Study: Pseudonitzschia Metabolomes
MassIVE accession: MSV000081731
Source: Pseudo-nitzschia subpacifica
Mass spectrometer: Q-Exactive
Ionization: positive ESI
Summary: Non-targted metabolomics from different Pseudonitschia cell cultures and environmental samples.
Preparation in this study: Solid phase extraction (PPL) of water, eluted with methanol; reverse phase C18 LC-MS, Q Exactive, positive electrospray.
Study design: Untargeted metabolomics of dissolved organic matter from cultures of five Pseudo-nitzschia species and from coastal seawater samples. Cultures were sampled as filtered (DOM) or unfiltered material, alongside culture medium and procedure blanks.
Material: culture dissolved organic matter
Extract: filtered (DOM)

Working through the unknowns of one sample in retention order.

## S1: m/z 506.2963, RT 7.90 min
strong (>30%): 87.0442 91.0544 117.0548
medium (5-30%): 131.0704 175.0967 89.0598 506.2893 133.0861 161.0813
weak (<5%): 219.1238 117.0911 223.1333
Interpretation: [M+NH4]+ of C24H40O10; a weak lead is COC(=O)COCCOCCOCCOCCOCCOCCOCCOCc1ccccc1 or something close to it. Confidence 0.52.
Chance of each structure for C24H40O10 [M+NH4]+: COC(=O)COCCOCCOCCOCCOCCOCCOCCOCc1ccccc1, p=0.22; O=C(CCOCCOCCOCCOCCOCCOCCOCCO)OCc1ccccc1, p=0.14; O=C(O)CCOCCOCCOCCOCCOCCOCCOCCOCc1ccccc1, p=0.12; other, p=0.52
Peak assignments: 87.0442 C4H7O2+; 89.0598 C4H9O2+; 91.0544 C7H7+; 117.0548 C5H9O3+; 131.0704 C6H11O3+; 133.0861 C6H13O3+; 161.0813 C7H13O4+; 175.0967 C8H15O4+; 219.1238 C10H19O5+

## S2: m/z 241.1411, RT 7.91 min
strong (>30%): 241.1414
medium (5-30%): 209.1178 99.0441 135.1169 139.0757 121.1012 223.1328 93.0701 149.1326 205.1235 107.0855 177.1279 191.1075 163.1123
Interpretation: Best ion formula, uncertain: C11H22NaO4+. This ion alone may not settle the call. Confidence 0.77.
Peak assignments: 93.0701 C7H9+ (C4H13NaO4 lost); 99.0441 C5H7O2+ (C6H15NaO2 lost); 107.0855 C8H11+ (C3H11NaO4 lost); 121.1012 C9H13+ (C2H9NaO4 lost); 135.1169 C10H15+ (CH7NaO4 lost); 139.0757 C8H11O2+ (C3H11NaO2 lost); 149.1326 C11H17+ (H5NaO4 lost); 163.1123 C11H15O+ (H7NaO3 lost); 241.1414 precursor

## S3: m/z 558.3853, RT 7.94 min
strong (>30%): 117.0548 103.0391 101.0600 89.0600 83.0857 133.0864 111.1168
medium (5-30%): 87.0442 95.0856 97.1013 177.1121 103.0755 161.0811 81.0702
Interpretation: [M+NH4]+ of C26H52O11; a weak lead is CCCCCCCOCCOCCOCCOCCOCCOCCOCCOCCOCC(=O)OC or something close to it. Confidence 0.50.
Peak assignments: 81.0702 C6H9+; 83.0857 C6H11+; 87.0442 C4H7O2+; 89.0600 C4H9O2+; 95.0856 C7H11+; 97.1013 C7H13+; 101.0600 C5H9O2+; 103.0391 C4H7O3+; 103.0755 C5H11O2+; 111.1168 C8H15+; 117.0548 C5H9O3+; 133.0864 C6H13O3+; 161.0811 C7H13O4+; 177.1121 C8H17O4+

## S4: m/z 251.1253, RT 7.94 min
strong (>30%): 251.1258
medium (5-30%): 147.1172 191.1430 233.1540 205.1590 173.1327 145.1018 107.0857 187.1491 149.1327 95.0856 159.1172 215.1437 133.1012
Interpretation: C12H20NaO4+; most likely C12H20O4 as [M+Na]+. No structure assigned. Confidence 0.85.
Peak assignments: 95.0856 C7H11+ (C5H9NaO4 lost); 107.0857 C8H11+ (C4H9NaO4 lost); 133.1012 C10H13+ (C2H7NaO4 lost); 145.1018 C11H13+ (CH7NaO4 lost); 147.1172 C11H15+ (CH5NaO4 lost); 149.1327 C11H17+ (CH3NaO4 lost); 159.1172 C12H15+ (H5NaO4 lost); 251.1258 precursor

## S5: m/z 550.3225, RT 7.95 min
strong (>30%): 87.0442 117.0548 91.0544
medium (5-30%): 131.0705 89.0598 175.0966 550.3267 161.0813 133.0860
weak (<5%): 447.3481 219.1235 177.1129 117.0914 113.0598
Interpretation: [M+NH4]+ of C26H44O11; a weak lead is COC(=O)COCCOCCOCCOCCOCCOCCOCCOCCOCc1ccccc1 or something close to it. Confidence 0.51.
Chance of each structure for C26H44O11 [M+NH4]+: COC(=O)COCCOCCOCCOCCOCCOCCOCCOCCOCc1ccccc1, p=0.15; O=C(O)CCOCCOCCOCCOCCOCCOCCOCCOCCOCc1ccccc1, p=0.15; O=C(CCOCCOCCOCCOCCOCCOCCOCCOCCO)OCc1ccccc1, p=0.06; COC(=O)CCOCCOCCOCCOCCOCCOCCOCCOCOCc1ccccc1 (in silico), p=0.03; other, p=0.61
Peak assignments: 87.0442 C4H7O2+; 89.0598 C4H9O2+; 91.0544 C7H7+; 117.0548 C5H9O3+; 131.0705 C6H11O3+; 133.0860 C6H13O3+; 161.0813 C7H13O4+; 175.0966 C8H15O4+; 219.1235 C10H19O5+; 550.3267 precursor

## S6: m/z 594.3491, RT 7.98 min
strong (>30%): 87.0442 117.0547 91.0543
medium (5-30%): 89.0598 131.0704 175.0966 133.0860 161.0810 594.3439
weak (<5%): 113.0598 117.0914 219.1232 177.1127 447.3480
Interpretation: C28H52NO12+; most likely C28H48O12 as [M+NH4]+. No structure assigned. Confidence 0.84.
Chance of each structure for C28H48O12 [M+NH4]+: O=C(O)CCOCCOCCOCCOCCOCCOCCOCCOCCOCCOCc1ccccc1, p=0.19; O=C(CCOCCOCCOCCOCCOCCOCCOCCOCCOCCO)OCc1ccccc1, p=0.15; COC(=O)COCCOCCOCCOCCOCCOCCOCCOCCOCCOCc1ccccc1, p=0.04; COC(=O)CCOCCOCCOCCOCCOCCOCCOCCOCC(O)COCc1ccccc1 (in silico), p=0.03; other, p=0.59
Peak assignments: 87.0442 C4H7O2+; 89.0598 C4H9O2+; 91.0543 C7H7+; 113.0598 C6H9O2+; 117.0547 C5H9O3+; 131.0704 C6H11O3+; 133.0860 C6H13O3+; 161.0810 C7H13O4+; 175.0966 C8H15O4+; 594.3439 precursor

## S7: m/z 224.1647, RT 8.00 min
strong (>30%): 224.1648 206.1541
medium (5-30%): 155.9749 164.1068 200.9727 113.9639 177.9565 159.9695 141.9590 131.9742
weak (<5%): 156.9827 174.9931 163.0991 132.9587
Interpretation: C13H22NO2+; most likely C13H21NO2 as [M+H]+. No structure assigned. A better scan would help confirm this. Confidence 0.88.
Chance of each structure for C13H21NO2 [M+H]+: CC(C)C=C1CC(C)(O)C2CCCN2C1=O, p=0.19; other, p=0.81
Peak assignments: 164.1068 C10H14NO+ (C3H8O lost); 206.1541 C13H20NO+ (H2O lost); 224.1648 precursor

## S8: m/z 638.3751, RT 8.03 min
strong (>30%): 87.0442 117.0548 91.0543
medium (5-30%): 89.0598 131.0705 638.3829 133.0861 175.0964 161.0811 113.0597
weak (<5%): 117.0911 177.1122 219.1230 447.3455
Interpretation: C30H56NO13+; most likely C30H52O13 as [M+NH4]+. No structure assigned. Confidence 0.85.
Chance of each structure for C30H52O13 [M+NH4]+: O=C(O)CCOCCOCCOCCOCCOCCOCCOCCOCCOCCOCCOCc1ccccc1, p=0.20; COC(=O)COCCOCCOCCOCCOCCOCCOCCOCCOCCOCCOCc1ccccc1, p=0.17; O=C(CCOCCOCCOCCOCCOCCOCCOCCOCCOCCOCCO)OCc1ccccc1, p=0.09; COC(=O)CCOCCOCCOCCOCCOCCOCCOCCOCCOCCOCCOc1ccccc1, p=0.03; other, p=0.51
Peak assignments: 87.0442 C4H7O2+; 89.0598 C4H9O2+; 91.0543 C7H7+; 113.0597 C6H9O2+; 117.0548 C5H9O3+; 117.0911 C6H13O2+; 131.0705 C6H11O3+; 133.0861 C6H13O3+; 161.0811 C7H13O4+; 175.0964 C8H15O4+; 177.1122 C8H17O4+; 638.3829 precursor

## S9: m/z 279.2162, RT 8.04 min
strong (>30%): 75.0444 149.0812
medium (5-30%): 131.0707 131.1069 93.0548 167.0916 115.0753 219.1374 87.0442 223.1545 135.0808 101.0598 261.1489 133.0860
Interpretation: Precursor loses C4H8 to 223.1545. Candidate ion formulas, none certain: C14H31O5+ 0.55. Top candidate: [M+H]+ of C14H30O5. Under C14H31O5+: assigned ions: 223.1545 C10H23O5+, 167.0916 C6H15O5+, 149.0812 C6H13O4+, 135.0808 C9H11O+, 133.0860 C6H13O3+, 131.1069 C7H15O2+, 131.0707 C6H11O3+, 115.0753 C6H11O2+, 101.0598 C5H9O2+, 93.0548 C3H9O3+, 87.0442 C4H7O2+, 75.0444 C3H7O2+. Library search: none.

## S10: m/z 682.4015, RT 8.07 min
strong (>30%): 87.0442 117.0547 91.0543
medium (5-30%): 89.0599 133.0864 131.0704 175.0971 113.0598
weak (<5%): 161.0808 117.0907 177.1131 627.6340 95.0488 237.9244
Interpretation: Candidate ion formulas, none certain: C32H60NO14+ 0.83. Top candidate: [M+NH4]+ of C32H56O14. Under C32H60NO14+: main product ions: 175.0971 C8H15O4+, 161.0808 C7H13O4+, 133.0864 C6H13O3+, 131.0704 C6H11O3+, 117.0547 C5H9O3+, 113.0598 C6H9O2+, 91.0543 C7H7+, 89.0599 C4H9O2+, 87.0442 C4H7O2+. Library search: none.

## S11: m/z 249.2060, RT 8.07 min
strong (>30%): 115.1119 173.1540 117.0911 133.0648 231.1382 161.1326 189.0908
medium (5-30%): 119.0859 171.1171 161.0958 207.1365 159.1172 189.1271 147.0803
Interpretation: C13H29O4+; most likely C13H28O4 as [M+H]+. No structure assigned.

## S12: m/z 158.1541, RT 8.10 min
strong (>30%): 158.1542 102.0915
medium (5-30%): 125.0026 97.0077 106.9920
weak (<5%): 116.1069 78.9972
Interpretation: C9H20NO+; most likely C9H19NO as [M+H]+. No structure assigned. Confidence 0.83.
Peak assignments: 102.0915 C5H12NO+ (C4H8 lost); 158.1542 precursor

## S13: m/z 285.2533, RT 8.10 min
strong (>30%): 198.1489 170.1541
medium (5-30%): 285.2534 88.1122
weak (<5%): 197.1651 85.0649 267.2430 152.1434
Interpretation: [M+H]+ of C16H32N2O2; best candidate, uncertain: N,N'-dipentylhexanediamide, CCCCCNC(=O)CCCCC(=O)NCCCCC. Confidence 0.59.
Chance of each structure for C16H32N2O2 [M+H]+: N,N'-dipentylhexanediamide, CCCCCNC(=O)CCCCC(=O)NCCCCC, p=0.59; N,N'-bis(3-methylbutyl)hexanediamide, CC(C)CCNC(=O)CCCCC(=O)NCCC(C)C, p=0.06; other, p=0.35
Peak assignments: 88.1122 C5H14N+ (C11H19NO2 lost); 170.1541 C10H20NO+ (C6H13NO lost); 197.1651 C11H21N2O+ (C5H12O lost); 198.1489 C11H20NO2+ (C5H13N lost); 285.2534 precursor

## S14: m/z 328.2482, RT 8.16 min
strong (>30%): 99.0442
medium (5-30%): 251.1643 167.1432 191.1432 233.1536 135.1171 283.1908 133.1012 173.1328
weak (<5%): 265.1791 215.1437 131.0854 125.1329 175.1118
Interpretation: Candidate ion formulas, none certain: C18H34NO4+ 0.90. Under C18H34NO4+: assigned ions: 283.1908 C16H27O4+, 265.1791 C16H25O3+, 251.1643 C15H23O3+, 233.1536 C15H21O2+, 173.1328 C13H17+, 167.1432 C11H19O+, 135.1171 C10H15+, 133.1012 C10H13+, 99.0442 C5H7O2+. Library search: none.

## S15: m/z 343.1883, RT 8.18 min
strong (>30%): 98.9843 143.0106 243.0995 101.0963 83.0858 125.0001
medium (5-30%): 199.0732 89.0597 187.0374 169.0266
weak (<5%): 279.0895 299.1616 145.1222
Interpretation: [M+H]+ of C14H31O7P; best candidate, uncertain: bis(2-butoxyethyl) 2-hydroxyethyl phosphate, CCCCOCCOP(=O)(OCCO)OCCOCCCC. Confidence 0.63.
Chance of each structure for C14H31O7P [M+H]+: bis(2-butoxyethyl) 2-hydroxyethyl phosphate, CCCCOCCOP(=O)(OCCO)OCCOCCCC, p=0.63; CCCCOCCOCCOP(=O)(O)OCCOCCCC (in silico), p=0.05; other, p=0.32
Peak assignments: 83.0858 C6H11+; 89.0597 C4H9O2+; 98.9843 H4O4P+; 101.0963 C6H13O+; 125.0001 C2H6O4P+; 143.0106 C2H8O5P+; 169.0266 C4H10O5P+ (C10H22O2 lost); 187.0374 C4H12O6P+ (C10H20O lost); 199.0732 C6H16O5P+ (C8H16O2 lost); 243.0995 C8H20O6P+ (C6H12O lost)
